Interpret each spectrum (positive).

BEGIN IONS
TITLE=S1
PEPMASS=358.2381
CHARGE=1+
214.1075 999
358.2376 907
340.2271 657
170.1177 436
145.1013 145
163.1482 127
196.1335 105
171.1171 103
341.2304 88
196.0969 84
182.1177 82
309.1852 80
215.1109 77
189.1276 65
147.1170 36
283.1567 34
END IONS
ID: Tentative composition C22H32NO3+. May be an in-source fragment. Observed at 7.1 min.
Peak formulas, by exact mass: 358.2376 precursor; 340.2271 C22H30NO2+ (loss of H2O); 309.1852 C21H25O2+ (loss of CH7NO); 196.1335 C11H18NO2+; 196.0969 C10H14NO3+; 189.1276 C13H17O+; 182.1177 C10H16NO2+; 171.1171 C13H15+; 170.1177 C9H16NO2+; 163.1482 C12H19+; 145.1013 C11H13+

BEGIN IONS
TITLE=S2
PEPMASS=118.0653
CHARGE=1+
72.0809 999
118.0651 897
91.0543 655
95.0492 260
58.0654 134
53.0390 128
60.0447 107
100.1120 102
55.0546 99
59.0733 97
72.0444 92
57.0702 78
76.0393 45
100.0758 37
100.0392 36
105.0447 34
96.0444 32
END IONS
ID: Tentative composition C8H8N+. Observed at 7.1 min.

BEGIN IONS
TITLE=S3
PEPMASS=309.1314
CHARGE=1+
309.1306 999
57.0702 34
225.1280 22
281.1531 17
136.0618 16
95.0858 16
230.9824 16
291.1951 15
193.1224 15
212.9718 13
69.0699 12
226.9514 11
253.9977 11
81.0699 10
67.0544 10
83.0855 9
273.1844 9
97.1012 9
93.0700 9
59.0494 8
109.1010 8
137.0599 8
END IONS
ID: Tentative composition C14H22NaO6+. This scan alone may not settle the call. Observed at 7.2 min.
Peak formulas, by exact mass: 309.1306 precursor; 193.1224 C12H17O2+; 137.0599 C8H9O2+; 109.1010 C8H13+; 97.1012 C7H13+; 95.0858 C7H11+; 93.0700 C7H9+; 83.0855 C6H11+; 81.0699 C6H9+; 69.0699 C5H9+; 67.0544 C5H7+; 59.0494 C3H7O+; 57.0702 C4H9+

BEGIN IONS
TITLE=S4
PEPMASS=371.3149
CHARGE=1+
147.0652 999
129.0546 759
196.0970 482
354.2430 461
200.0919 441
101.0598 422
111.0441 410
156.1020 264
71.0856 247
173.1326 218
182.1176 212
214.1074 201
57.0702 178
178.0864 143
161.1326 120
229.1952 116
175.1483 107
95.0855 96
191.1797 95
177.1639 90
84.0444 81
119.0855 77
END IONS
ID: Tentative composition C22H43O4+. Observed at 7.2 min.
Peak formulas, by exact mass: 191.1797 C14H23+; 177.1639 C13H21+; 175.1483 C13H19+; 173.1326 C13H17+; 161.1326 C12H17+; 147.0652 C6H11O4+; 129.0546 C6H9O3+; 119.0855 C9H11+; 111.0441 C6H7O2+; 101.0598 C5H9O2+; 95.0855 C7H11+; 71.0856 C5H11+; 57.0702 C4H9+

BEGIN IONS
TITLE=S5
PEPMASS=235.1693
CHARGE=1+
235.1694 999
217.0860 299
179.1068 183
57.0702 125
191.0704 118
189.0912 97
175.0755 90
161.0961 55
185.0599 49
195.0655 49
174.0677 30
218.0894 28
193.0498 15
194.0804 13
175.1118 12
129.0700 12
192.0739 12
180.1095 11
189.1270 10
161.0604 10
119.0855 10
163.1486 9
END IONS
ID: C15H23O2+; most likely C15H22O2 as [M+H]+. No structure assigned. Observed at 7.2 min.

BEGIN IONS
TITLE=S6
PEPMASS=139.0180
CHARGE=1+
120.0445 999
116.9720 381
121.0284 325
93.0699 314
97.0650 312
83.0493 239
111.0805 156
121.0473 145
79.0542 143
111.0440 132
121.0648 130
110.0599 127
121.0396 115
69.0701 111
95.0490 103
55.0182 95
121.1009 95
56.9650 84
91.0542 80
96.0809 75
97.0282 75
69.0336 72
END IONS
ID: No confident formula. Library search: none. Observed at 7.3 min.

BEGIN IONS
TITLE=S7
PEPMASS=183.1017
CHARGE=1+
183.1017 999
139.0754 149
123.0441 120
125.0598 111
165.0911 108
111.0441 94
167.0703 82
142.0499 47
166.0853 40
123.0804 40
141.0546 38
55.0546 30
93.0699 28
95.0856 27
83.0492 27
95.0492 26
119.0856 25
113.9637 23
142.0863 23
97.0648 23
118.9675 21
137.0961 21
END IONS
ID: C10H15O3+; most likely C10H14O3 as [M+H]+. No structure assigned. Observed at 7.3 min.
Peak formulas, by exact mass: 183.1017 precursor; 167.0703 C9H11O3+ (loss of CH4); 165.0911 C10H13O2+ (loss of H2O); 141.0546 C7H9O3+ (loss of C3H6); 139.0754 C8H11O2+ (loss of C2H4O); 137.0961 C9H13O+ (loss of CH2O2); 125.0598 C7H9O2+ (loss of C3H6O); 123.0804 C8H11O+ (loss of C2H4O2); 123.0441 C7H7O2+ (loss of C3H8O); 119.0856 C9H11+ (loss of CH2O2 + H2O); 111.0441 C6H7O2+ (loss of C4H8O); 97.0648 C6H9O+ (loss of C4H6O2); 95.0856 C7H11+ (loss of C3H4O3); 95.0492 C6H7O+ (loss of C4H8O2); 93.0699 C7H9+ (loss of C3H6O3); 83.0492 C5H7O+; 55.0546 C4H7+

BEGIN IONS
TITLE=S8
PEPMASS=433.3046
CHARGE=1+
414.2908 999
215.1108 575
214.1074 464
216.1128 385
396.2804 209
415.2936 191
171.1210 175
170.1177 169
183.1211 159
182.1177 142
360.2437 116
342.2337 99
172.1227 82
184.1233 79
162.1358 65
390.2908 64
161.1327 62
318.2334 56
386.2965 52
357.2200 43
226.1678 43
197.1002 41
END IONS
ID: Small ions: 170.1177 C9H16NO2+, 161.1327 C12H17+. No confident formula. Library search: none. Observed at 7.3 min.

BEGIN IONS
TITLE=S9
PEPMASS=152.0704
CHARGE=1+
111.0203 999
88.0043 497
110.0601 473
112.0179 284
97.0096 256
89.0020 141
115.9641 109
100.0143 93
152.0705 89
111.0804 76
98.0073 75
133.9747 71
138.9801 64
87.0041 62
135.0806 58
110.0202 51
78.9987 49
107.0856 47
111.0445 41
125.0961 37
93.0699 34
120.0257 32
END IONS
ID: Tentative composition C8H10NO2+. Some main peaks are unassigned, so the spectrum may be mixed. Observed at 7.3 min.

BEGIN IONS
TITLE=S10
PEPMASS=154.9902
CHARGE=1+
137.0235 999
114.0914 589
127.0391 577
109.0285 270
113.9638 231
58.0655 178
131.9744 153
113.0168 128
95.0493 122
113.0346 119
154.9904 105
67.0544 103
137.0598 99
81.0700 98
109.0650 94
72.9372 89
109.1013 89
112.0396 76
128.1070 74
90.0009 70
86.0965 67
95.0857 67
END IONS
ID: Probably not a sample metabolite as such: iron adduct ion, FeC4H7N2O+. This scan alone may not settle the call. Observed at 7.3 min.

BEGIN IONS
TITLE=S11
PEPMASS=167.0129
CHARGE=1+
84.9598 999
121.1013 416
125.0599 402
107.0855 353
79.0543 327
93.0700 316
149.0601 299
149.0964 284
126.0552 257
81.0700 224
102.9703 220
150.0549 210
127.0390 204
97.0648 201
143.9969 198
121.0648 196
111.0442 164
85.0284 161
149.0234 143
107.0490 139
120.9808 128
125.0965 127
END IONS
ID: No confident formula. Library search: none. Observed at 7.4 min.

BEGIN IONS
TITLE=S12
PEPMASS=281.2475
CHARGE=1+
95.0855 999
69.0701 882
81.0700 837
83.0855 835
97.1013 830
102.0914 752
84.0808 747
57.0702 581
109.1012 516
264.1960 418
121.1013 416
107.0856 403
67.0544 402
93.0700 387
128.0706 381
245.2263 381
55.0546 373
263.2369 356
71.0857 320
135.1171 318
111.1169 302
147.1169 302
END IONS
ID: Neutral losses: H2O to 263.2369, 2 H2O to 245.2263. Small ions: 135.1171 C10H15+, 121.1013 C9H13+, 111.1169 C8H15+, 109.1012 C8H13+, 107.0856 C8H11+, 97.1013 C7H13+, 95.0855 C7H11+, 93.0700 C7H9+, 83.0855 C6H11+, 81.0700 C6H9+, 71.0857 C5H11+, 69.0701 C5H9+, 67.0544 C5H7+, 57.0702 C4H9+, 55.0546 C4H7+. No confident formula. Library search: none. Observed at 7.4 min.

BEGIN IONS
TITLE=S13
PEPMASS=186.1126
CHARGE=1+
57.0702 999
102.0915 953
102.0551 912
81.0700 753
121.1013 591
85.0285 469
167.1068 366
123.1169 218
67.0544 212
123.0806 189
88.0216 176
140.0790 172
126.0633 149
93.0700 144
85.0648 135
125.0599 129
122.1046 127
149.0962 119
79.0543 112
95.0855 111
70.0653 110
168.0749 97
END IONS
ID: C9H16NO3+; most likely C9H15NO3 as [M+H]+. No structure assigned. Observed at 7.4 min.
Peak formulas, by exact mass: 125.0599 C7H9O2+ (loss of C2H7NO); 123.0806 C8H11O+ (loss of CH5NO2); 102.0915 C5H12NO+ (loss of C4H4O2); 102.0551 C4H8NO2+ (loss of C5H8O); 95.0855 C7H11+ (loss of C2H5NO3); 93.0700 C7H9+ (loss of C2H7NO3); 85.0648 C5H9O+; 85.0285 C4H5O2+; 81.0700 C6H9+; 79.0543 C6H7+; 70.0653 C4H8N+; 67.0544 C5H7+; 57.0702 C4H9+
Possible structures for C9H15NO3 [M+H]+ (probability): CC(=O)CC(=O)NC(=O)CC(C)C (in silico), p=0.07; 2-methyl-N-(3-oxobutanoyl)butanamide, CCC(C)C(=O)NC(=O)CC(C)=O, p=0.06; N-(3-oxobutanoyl)pentanamide, CCCCC(=O)NC(=O)CC(C)=O, p=0.04; not listed, p=0.83

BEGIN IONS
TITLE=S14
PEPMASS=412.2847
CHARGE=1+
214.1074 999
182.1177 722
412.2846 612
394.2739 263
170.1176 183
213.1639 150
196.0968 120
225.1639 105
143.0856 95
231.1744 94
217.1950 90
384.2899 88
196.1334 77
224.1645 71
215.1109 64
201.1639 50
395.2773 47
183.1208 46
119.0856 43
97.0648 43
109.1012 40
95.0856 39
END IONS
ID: Ion formula C26H38NO3+; adduct and structure open. Class: Prenol lipids. Observed at 7.4 min.
Peak formulas, by exact mass: 412.2846 precursor; 394.2739 C26H36NO2+ (loss of H2O); 384.2899 C25H38NO2+ (loss of CO); 231.1744 C16H23O+; 225.1639 C17H21+; 224.1645 C13H22NO2+; 217.1950 C16H25+; 213.1639 C16H21+; 201.1639 C15H21+; 196.1334 C11H18NO2+; 196.0968 C10H14NO3+; 182.1177 C10H16NO2+; 170.1176 C9H16NO2+; 143.0856 C11H11+; 119.0856 C9H11+; 97.0648 C6H9O+

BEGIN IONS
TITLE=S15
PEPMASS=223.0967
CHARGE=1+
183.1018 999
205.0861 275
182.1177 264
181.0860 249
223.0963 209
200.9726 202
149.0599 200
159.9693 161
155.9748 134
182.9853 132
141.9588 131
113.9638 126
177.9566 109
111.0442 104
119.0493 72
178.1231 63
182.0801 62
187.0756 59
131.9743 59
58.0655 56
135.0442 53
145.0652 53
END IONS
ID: C12H15O4+; most likely C12H14O4 as [M+H]+. No structure assigned. This scan alone may not settle the call. Observed at 7.5 min.
Peak formulas, by exact mass: 223.0963 precursor; 205.0861 C12H13O3+ (loss of H2O); 187.0756 C12H11O2+ (loss of 2 H2O); 181.0860 C10H13O3+ (loss of C2H2O); 149.0599 C9H9O2+ (loss of C3H6O2); 145.0652 C10H9O+ (loss of C2H6O3); 135.0442 C8H7O2+ (loss of C4H8O2); 119.0493 C8H7O+; 111.0442 C6H7O2+

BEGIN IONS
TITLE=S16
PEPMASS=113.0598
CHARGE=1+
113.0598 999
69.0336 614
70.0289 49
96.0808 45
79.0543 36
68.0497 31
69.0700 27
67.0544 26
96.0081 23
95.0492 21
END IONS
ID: [M+H-H2O]+ of C6H10O3; best candidate, uncertain: (Hydroxyethyl)methacrylate, C=C(C)C(=O)OCCO. Observed at 7.5 min.
Peak formulas, by exact mass: 113.0598 precursor; 69.0700 C5H9+ (loss of CO2); 69.0336 C4H5O+ (loss of C2H4O); 67.0544 C5H7+ (loss of CH2O2)
Possible structures for C6H10O3 [M+H-H2O]+ (probability): (Hydroxyethyl)methacrylate, C=C(C)C(=O)OCCO, p=0.67; not listed, p=0.33

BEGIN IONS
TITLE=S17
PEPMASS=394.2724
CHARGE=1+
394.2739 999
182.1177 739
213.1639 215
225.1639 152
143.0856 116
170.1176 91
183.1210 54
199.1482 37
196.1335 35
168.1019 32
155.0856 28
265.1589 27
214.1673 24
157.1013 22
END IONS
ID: Tentative composition C26H36NO2+. Observed at 7.5 min.
Peak formulas, by exact mass: 394.2739 precursor; 225.1639 C17H21+; 213.1639 C16H21+; 199.1482 C15H19+; 196.1335 C11H18NO2+; 182.1177 C10H16NO2+; 170.1176 C9H16NO2+; 168.1019 C9H14NO2+; 143.0856 C11H11+

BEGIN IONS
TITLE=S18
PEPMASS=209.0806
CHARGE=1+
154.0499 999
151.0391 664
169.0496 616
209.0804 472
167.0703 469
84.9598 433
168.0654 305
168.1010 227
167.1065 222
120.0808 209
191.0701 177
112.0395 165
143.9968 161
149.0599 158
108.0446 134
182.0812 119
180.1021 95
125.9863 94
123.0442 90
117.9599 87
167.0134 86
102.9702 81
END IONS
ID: Neutral losses: H2O to 191.0701, C2H2O to 167.0703, C2H4O2 to 149.0599. Small ions: 169.0496 C8H9O4+, 168.0654 C8H10NO3+, 154.0499 C7H8NO3+, 123.0442 C7H7O2+. No confident formula. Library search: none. Observed at 7.5 min.

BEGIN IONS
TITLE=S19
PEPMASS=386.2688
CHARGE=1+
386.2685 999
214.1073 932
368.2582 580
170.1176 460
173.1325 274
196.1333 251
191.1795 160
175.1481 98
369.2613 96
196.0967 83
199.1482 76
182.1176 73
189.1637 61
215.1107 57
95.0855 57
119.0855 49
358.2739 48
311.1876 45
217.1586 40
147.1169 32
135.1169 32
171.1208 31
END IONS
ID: C24H36NO3+; most likely C24H35NO3 as [M+H]+. No structure assigned. Observed at 7.5 min.
Peak formulas, by exact mass: 386.2685 precursor; 368.2582 C24H34NO2+ (loss of H2O); 358.2739 C23H36NO2+ (loss of CO); 217.1586 C15H21O+; 199.1482 C15H19+; 196.1333 C11H18NO2+; 196.0967 C10H14NO3+; 191.1795 C14H23+; 189.1637 C14H21+; 182.1176 C10H16NO2+; 175.1481 C13H19+; 173.1325 C13H17+; 170.1176 C9H16NO2+; 119.0855 C9H11+; 95.0855 C7H11+

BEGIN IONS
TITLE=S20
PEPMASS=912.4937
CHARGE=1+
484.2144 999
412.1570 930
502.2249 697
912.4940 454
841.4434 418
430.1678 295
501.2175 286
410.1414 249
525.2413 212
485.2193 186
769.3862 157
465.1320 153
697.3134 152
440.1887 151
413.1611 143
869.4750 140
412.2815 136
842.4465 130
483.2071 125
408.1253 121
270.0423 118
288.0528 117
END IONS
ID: No confident formula. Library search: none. Observed at 7.5 min.

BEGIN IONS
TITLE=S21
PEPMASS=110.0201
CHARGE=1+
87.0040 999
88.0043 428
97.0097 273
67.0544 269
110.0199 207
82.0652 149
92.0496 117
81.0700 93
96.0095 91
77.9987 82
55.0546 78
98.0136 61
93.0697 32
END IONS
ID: Probably not a sample metabolite as such: magnesium adduct ion, MgC2H4N3O+. This scan alone may not settle the call. Observed at 7.6 min.

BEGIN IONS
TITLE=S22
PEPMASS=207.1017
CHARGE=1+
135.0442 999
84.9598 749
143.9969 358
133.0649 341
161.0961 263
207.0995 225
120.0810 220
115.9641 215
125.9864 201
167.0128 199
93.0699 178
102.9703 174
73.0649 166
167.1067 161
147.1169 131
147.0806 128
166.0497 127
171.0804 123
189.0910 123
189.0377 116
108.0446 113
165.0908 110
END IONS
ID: Neutral losses: H2O to 189.0910, 2 H2O to 171.0804, CH2O2 to 161.0961, C2H4O2 to 147.0806. Small ions: 147.1169 C11H15+, 93.0699 C7H9+, 73.0649 C4H9O+. No confident formula. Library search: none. Observed at 7.6 min.

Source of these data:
Instrument: Q Exactive
Method: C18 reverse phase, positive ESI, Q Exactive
Run type: blank
Study: Chemical and Genetic Fungal Diversity
Tags: LCMS, ALTERNARIA
